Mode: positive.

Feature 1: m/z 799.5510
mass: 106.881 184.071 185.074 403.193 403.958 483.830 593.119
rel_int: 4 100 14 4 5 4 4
annotation: - [C5H15NO4P+] - - - - -
-> Tentative composition C43H80N2O9P+. Confidence 0.72. Elutes at 2995 s.

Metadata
Species: Homo sapiens
Mass spectrometer: LTQ Orbitrap Velos
Material: cultured lung cells, lipid extract
Treatment: pandemic H1N1 influenza virus (Cal04)
Extract: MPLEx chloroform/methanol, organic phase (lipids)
Strain: Calu-3
Method: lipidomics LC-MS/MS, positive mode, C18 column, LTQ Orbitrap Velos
Time: 12 h
Dataset: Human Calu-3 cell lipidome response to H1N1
Keywords: omics, lipidomics, H7N9
